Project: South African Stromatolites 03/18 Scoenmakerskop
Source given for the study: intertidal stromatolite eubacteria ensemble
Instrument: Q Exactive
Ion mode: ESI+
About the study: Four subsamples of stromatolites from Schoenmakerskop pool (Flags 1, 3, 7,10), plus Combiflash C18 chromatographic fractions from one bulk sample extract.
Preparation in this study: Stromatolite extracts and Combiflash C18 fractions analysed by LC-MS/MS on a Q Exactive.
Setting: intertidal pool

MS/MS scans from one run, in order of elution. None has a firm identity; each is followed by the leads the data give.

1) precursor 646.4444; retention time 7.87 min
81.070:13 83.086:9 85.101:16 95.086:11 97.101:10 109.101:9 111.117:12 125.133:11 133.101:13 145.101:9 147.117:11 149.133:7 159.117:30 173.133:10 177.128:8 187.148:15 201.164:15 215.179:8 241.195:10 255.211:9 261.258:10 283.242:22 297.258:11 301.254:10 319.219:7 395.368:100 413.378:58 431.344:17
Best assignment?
Formula candidates: C34H65NO8P+ (score 0.72, explains 95%). Top candidate: [M+H]+ of C34H64NO8P. Assuming C34H65NO8P+: assigned ions: 413.378 C29H49O+, 301.254 C21H33O+, 297.258 C22H33+, 283.242 C21H31+, 261.258 C19H33+, 255.211 C19H27+, 241.195 C18H25+, 215.179 C16H23+, 201.164 C15H21+, 187.148 C14H19+, 177.128 C12H17O+, 173.133 C13H17+, 159.117 C12H15+, 149.133 C11H17+, 147.117 C11H15+, 145.101 C11H13+, 133.101 C10H13+, 125.133 C9H17+, 111.117 C8H15+, 109.101 C8H13+, 97.101 C7H13+, 95.086 C7H11+, 85.101 C6H13+, 83.086 C6H11+, 81.070 C6H9+.

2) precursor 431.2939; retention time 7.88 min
81.070:22[C6H9+] 90.977:17 93.070:20[C7H9+] 95.086:26[C7H11+] 105.070:22[C8H9+] 107.086:25[C8H11+] 109.101:16[C8H13+] 119.086:29[C9H11+] 121.101:22[C9H13+] 131.086:16[C10H11+] 133.065:100[C9H9O+] 133.101:22[C10H13+] 135.117:11[C10H15+] 137.096:10[C9H13O+] 143.086:11[C11H11+] 145.101:24[C11H13+] 147.117:20[C11H15+] 157.101:19[C12H13+] 159.117:41[C12H15+] 161.096:14[C11H13O+] 161.133:11[C12H17+] 173.132:15[C13H17+] 185.133:16[C14H17+] 187.148:13[C14H19+] 195.094:10 203.143:41[C14H19O+] 209.133:10[C16H17+] 395.368:33
Identity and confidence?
C30H39O2+; most likely C30H38O2 as [M+H]+. No structure assigned.
Chance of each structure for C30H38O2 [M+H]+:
CC(C=O)=CC=CC(C)=CC=CC=C(C)C=CC=C(C)C=CC1=C(C)C(=O)CCC1(C)C (in silico) (0.14)
not listed (0.86)

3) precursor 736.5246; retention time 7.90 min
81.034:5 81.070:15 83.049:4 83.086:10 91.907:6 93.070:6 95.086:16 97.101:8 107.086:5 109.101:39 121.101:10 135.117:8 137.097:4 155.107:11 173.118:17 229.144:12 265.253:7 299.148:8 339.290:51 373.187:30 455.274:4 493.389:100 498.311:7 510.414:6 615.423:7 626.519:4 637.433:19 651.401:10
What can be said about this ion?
Small ions: 173.118 C9H17O3+, 155.107 C9H15O2+, 135.117 C10H15+, 121.101 C9H13+, 109.101 C8H13+, 107.086 C8H11+, 97.101 C7H13+, 95.086 C7H11+, 93.070 C7H9+, 83.086 C6H11+, 81.070 C6H9+, 81.034 C5H5O+.

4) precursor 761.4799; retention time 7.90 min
81.070:2[C6H9+] 85.029:2[C4H5O2+] 91.039:1[C3H7O3+] 91.054:2[C7H7+] 93.070:1[C7H9+] 95.086:2[C7H11+] 97.100:1[C7H13+] 99.044:1[C5H7O2+] 105.070:1[C8H9+] 107.086:1[C8H11+] 109.101:2[C8H13+] 156.981:1 240.943:1 243.084:1[C9H16NaO6+] 291.194:4[C16H28NaO3+] 493.276:12[C25H42NaO8+] 494.854:1 509.272:16[C25H42NaO9+] 761.481:100[precursor]
What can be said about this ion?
Tentative composition C41H70NaO11+. Another ion of the same compound would help confirm this.

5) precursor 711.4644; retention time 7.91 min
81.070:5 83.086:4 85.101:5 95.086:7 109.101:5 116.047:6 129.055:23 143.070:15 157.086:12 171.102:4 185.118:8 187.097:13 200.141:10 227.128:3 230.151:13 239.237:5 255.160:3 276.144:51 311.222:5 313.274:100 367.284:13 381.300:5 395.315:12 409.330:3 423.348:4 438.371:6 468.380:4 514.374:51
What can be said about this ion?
Small ions: 157.086 C8H13O3+, 143.070 C7H11O3+, 129.055 C6H9O3+, 95.086 C7H11+, 85.101 C6H13+, 81.070 C6H9+. Formula candidates: C34H67N2O13+ (score 0.10, explains 100%).

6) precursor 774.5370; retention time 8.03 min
81.070:5[C6H9+] 82.996:3 85.101:5[C6H13+] 86.955:3 89.887:3 95.086:9[C7H11+] 97.101:5[C7H13+] 99.081:5[C6H11O+] 109.101:6[C8H13+] 123.117:5[C9H15+] 265.179:4 285.243:68[C17H33O3+] 293.211:100[C18H29O3+] 346.807:3 367.247:15[C21H35O5+] 577.447:56[C35H61O6+] 751.281:4
Which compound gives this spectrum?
Tentative composition C41H76NO12+. Another ion of the same compound would help confirm this.

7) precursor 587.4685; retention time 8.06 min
79.054:10[C6H7+] 81.070:28[C6H9+] 83.086:9[C6H11+] 91.054:7[C7H7+] 93.070:15[C7H9+] 95.086:21[C7H11+] 97.101:7[C7H13+] 105.070:9[C8H9+] 107.085:10[C8H11+] 109.101:13[C8H13+] 117.070:10[C9H9+] 119.086:15[C9H11+] 121.101:15[C9H13+] 133.101:9[C10H13+] 135.117:17[C10H15+] 143.086:8[C11H11+] 145.101:17[C11H13+] 147.117:11[C11H15+] 159.116:7[C12H15+] 161.133:12[C12H17+] 171.117:9[C13H15+] 175.149:13[C13H19+] 215.179:7[C16H23+] 364.087:8 477.410:9[C34H53O+] 495.420:14[C34H55O2+] 569.456:21[C37H61O4+] 587.468:100[precursor]
Best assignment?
C37H63O5+; most likely C37H62O5 as [M+H]+. No structure assigned. Class: Glycerolipids.

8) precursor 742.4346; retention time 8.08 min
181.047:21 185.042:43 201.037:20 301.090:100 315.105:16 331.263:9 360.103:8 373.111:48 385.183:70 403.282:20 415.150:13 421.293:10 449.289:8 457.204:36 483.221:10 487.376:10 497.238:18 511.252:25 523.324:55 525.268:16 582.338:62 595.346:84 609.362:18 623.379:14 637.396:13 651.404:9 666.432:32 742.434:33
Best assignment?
Formula candidates: C36H65NNaO13+ (score 0.11, explains 97%).

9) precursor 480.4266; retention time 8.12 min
83.086:4 85.101:16[C6H13+] 89.060:100 97.101:5[C7H13+] 107.070:3 111.117:4 133.086:54 151.097:3 177.112:11 195.123:3 239.149:20[C10H23O6+] 313.310:3 439.319:3 463.399:26[C26H55O6+]
What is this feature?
[M+NH4]+ of C26H54O6; a weak lead is 2-[2-[2-[2-(2-hexadecoxyethoxy)ethoxy]ethoxy]ethoxy]ethanol, CCCCCCCCCCCCCCCCOCCOCCOCCOCCOCCO or something close to it. Class: Organooxygen compounds.
Chance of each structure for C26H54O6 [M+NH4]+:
2-[2-[2-[2-(2-hexadecoxyethoxy)ethoxy]ethoxy]ethoxy]ethanol, CCCCCCCCCCCCCCCCOCCOCCOCCOCCOCCO (0.69)
not listed (0.31)

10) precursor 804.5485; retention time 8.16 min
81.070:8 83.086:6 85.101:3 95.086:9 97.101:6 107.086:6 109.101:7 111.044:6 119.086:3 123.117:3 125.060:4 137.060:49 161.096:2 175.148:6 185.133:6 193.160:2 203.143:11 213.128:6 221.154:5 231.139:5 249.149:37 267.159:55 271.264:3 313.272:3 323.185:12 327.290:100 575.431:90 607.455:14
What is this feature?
Small ions: 111.044 C6H7O2+, 109.101 C8H13+, 107.086 C8H11+, 97.101 C7H13+, 95.086 C7H11+, 83.086 C6H11+, 81.070 C6H9+.

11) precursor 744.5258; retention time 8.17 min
81.070:3 83.086:3 85.029:2 95.086:3 97.029:13[C5H5O2+] 115.039:7[C5H7O3+] 125.060:3 135.080:3 137.060:83[C8H9O2+] 151.076:8[C9H11O2+] 161.060:22[C10H9O2+] 163.075:2 175.076:8[C11H11O2+] 203.070:9[C12H11O3+] 211.060:3 217.086:2 233.081:13[C13H13O4+] 445.404:100[C30H53O2+] 463.414:3 469.404:18 475.415:4[C31H55O3+] 511.416:24 523.416:9 541.426:23
What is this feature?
Tentative composition C40H74NO11+.

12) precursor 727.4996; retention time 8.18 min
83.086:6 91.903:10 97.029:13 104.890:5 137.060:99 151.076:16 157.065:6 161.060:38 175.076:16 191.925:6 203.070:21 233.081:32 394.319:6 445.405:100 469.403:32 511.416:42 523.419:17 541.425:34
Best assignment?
Small ions: 151.076 C9H11O2+, 97.029 C5H5O2+, 83.086 C6H11+.

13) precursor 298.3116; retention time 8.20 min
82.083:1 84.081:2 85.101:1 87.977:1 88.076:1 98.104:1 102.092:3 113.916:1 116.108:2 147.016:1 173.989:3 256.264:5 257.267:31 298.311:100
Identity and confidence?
C19H40NO+; most likely C19H39NO as [M+H]+. No structure assigned.

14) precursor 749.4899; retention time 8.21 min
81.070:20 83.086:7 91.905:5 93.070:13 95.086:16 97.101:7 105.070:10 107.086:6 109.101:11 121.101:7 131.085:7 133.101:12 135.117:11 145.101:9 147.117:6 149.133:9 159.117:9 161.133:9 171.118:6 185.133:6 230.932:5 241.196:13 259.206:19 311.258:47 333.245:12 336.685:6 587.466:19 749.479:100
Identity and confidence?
Small ions: 161.133 C12H17+, 159.117 C12H15+, 149.133 C11H17+, 147.117 C11H15+, 145.101 C11H13+, 135.117 C10H15+, 133.101 C10H13+, 121.101 C9H13+, 109.101 C8H13+, 107.086 C8H11+, 105.070 C8H9+, 97.101 C7H13+, 95.086 C7H11+, 93.070 C7H9+, 83.086 C6H11+, 81.070 C6H9+. Formula candidates: C48H65N2O5+ (score 0.15, explains 96%).

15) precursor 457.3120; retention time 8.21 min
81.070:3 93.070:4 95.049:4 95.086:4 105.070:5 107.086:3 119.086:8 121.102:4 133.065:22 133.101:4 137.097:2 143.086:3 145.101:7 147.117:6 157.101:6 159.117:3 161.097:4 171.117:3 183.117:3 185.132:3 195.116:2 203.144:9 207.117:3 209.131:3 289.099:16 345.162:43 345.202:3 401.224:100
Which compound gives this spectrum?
Tentative composition C32H41O2+. A better scan would help confirm this. Much of the strong signal is not assigned to this ion.
